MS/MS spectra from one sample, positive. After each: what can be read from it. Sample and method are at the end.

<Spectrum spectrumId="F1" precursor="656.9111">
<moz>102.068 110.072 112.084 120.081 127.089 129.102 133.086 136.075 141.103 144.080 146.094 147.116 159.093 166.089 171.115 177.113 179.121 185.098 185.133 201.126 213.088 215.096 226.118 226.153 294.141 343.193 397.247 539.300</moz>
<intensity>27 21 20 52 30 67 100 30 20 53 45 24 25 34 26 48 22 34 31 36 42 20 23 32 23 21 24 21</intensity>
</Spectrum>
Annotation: Fragments with one fitting formula: 147.116 C11H15+, 144.080 C10H10N+, 136.075 C8H10NO+, 133.086 C6H13O3+, 120.081 C8H10N+. Commonly read as 136.075 (tyrosine immonium), 133.086 (polyethylene glycol unit), 120.081 (phenylalanine immonium), though other structures fit. No formula scored well. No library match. tR 5.2 min.

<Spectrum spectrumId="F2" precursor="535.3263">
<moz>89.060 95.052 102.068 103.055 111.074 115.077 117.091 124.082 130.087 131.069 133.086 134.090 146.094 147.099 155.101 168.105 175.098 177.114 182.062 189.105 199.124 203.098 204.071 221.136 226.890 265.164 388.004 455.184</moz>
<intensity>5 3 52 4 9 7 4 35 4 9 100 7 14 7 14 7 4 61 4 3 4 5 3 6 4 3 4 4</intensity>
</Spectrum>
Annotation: Fragments with one fitting formula: 133.086 C6H13O3+, 89.060 C4H9O2+. Commonly read as 133.086 (polyethylene glycol unit), though other structures fit. No formula scored well. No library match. tR 5.4 min.

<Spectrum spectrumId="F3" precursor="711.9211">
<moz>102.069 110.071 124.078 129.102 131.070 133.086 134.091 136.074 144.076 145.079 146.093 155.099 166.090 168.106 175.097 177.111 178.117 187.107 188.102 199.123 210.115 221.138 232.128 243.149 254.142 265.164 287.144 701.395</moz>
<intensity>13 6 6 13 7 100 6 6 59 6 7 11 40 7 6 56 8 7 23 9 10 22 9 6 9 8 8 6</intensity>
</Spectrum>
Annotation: Fragments with one fitting formula: 133.086 C6H13O3+, 131.070 C6H11O3+. Commonly read as 133.086 (polyethylene glycol unit), though other structures fit. No formula scored well. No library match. tR 5.2 min.

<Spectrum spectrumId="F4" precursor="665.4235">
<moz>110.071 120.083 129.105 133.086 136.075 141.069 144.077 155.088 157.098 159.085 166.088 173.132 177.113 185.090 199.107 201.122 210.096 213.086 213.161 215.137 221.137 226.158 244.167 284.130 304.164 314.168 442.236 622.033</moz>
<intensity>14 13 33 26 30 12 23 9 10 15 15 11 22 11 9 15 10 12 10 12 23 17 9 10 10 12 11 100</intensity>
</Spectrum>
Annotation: Fragments with one fitting formula: 173.132 C13H17+, 141.069 C11H9+, 133.086 C6H13O3+, 110.071 C5H8N3+. Commonly read as 133.086 (polyethylene glycol unit), though other structures fit. No formula scored well. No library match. tR 5.2 min.

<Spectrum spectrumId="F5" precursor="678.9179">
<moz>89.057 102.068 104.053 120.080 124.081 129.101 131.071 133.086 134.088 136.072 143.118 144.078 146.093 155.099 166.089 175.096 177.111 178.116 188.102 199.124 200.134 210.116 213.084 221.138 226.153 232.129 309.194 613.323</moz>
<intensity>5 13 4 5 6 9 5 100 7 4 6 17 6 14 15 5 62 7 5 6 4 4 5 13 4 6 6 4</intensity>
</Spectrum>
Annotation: Fragments with one fitting formula: 143.118 C7H15N2O+, 133.086 C6H13O3+, 131.071 C6H11O3+, 120.080 C8H10N+. Commonly read as 133.086 (polyethylene glycol unit), though other structures fit. No formula scored well. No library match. tR 5.2 min.

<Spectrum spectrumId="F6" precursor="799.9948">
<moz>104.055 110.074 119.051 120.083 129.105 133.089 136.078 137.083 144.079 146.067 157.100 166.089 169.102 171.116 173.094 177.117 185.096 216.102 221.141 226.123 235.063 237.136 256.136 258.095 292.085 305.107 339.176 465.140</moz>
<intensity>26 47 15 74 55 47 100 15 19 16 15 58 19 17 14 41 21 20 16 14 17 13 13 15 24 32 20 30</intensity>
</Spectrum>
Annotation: Fragments with one fitting formula: 171.116 C13H15+, 169.102 C13H13+, 157.100 C12H13+. No formula scored well. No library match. tR 5.4 min.

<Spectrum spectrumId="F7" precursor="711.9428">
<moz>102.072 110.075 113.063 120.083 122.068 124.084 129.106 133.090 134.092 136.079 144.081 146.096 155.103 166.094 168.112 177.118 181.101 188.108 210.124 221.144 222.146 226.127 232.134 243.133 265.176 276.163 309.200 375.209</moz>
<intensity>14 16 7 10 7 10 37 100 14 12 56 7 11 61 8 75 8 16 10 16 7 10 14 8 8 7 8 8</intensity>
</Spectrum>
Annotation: Fragments with one fitting formula: 168.112 C8H14N3O+, 146.096 C10H12N+, 144.081 C10H10N+. No formula scored well. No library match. tR 5.2 min.

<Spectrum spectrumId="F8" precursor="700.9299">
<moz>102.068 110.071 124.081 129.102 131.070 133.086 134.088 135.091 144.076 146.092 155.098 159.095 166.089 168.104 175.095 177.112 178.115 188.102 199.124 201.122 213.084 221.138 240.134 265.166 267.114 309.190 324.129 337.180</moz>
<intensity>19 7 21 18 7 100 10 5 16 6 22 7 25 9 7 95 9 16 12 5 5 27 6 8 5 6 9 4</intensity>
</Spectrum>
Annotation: Fragments with one fitting formula: 133.086 C6H13O3+, 131.070 C6H11O3+. Commonly read as 133.086 (polyethylene glycol unit), though other structures fit. No formula scored well. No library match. tR 5.2 min.

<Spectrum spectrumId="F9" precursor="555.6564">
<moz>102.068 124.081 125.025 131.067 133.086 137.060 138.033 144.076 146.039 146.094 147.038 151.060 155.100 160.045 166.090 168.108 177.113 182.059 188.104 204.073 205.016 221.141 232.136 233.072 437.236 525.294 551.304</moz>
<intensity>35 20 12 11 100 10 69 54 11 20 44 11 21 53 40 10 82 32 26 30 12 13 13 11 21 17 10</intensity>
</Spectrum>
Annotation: Fragments with one fitting formula: 137.060 C8H9O2+, 133.086 C6H13O3+. Commonly read as 133.086 (polyethylene glycol unit), though other structures fit. No formula scored well. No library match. tR 5.4 min.

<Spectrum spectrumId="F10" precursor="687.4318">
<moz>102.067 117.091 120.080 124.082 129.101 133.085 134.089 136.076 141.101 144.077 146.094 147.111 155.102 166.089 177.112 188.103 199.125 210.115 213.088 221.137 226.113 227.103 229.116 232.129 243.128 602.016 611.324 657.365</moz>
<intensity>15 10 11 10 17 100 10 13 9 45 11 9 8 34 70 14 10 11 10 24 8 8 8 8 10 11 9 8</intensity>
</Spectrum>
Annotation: Fragments with one fitting formula: 136.076 C8H10NO+, 120.080 C8H10N+, 117.091 C6H13O2+. No formula scored well. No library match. tR 5.2 min.

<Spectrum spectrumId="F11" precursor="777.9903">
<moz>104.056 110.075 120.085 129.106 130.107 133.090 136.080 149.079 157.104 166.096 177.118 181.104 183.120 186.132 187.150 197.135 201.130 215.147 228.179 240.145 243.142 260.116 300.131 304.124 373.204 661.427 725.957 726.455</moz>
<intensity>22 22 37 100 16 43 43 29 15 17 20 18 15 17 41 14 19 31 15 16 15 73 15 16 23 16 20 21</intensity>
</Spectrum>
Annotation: Fragments with one fitting formula: 166.096 C8H12N3O+. No formula scored well. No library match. tR 5.4 min.

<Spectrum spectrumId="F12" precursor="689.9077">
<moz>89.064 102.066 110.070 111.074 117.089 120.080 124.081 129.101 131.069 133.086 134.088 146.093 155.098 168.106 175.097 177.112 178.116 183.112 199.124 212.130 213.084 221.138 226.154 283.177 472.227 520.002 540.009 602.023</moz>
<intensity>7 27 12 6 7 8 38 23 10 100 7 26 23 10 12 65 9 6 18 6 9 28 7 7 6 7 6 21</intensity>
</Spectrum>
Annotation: Fragments with one fitting formula: 133.086 C6H13O3+, 120.080 C8H10N+, 110.070 C5H8N3+. Commonly read as 133.086 (polyethylene glycol unit), though other structures fit. No formula scored well. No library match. tR 5.2 min.

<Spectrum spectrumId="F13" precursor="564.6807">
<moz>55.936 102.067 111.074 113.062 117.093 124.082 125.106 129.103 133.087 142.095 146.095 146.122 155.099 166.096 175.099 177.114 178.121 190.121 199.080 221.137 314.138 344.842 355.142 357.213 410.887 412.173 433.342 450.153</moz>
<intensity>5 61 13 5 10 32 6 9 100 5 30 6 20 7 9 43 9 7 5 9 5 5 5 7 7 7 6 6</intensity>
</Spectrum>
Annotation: Fragments with one fitting formula: 166.096 C8H12N3O+, 146.095 C10H12N+. No formula scored well. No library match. tR 5.5 min.

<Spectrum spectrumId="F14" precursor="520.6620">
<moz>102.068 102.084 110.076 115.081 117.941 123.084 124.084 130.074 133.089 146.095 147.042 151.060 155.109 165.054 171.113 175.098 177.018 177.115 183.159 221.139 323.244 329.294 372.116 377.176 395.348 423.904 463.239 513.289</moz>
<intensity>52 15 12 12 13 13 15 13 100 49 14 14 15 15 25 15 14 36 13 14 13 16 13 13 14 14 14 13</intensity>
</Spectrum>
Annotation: Fragments with one fitting formula: 146.095 C10H12N+. No formula scored well. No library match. tR 5.4 min.

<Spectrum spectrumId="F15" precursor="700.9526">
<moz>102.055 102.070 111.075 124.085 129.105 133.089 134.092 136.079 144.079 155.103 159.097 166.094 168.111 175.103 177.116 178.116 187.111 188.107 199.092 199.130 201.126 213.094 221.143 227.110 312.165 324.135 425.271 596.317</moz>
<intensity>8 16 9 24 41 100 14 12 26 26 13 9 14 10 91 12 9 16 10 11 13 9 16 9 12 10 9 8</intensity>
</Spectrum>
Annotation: Fragments with one fitting formula: 144.079 C10H10N+, 102.055 C4H8NO2+. No formula scored well. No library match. tR 5.2 min.

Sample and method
Organism: Homo sapiens
Instrument: maXis
Sample: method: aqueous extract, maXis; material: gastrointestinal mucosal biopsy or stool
Data set: Human dataset
Repository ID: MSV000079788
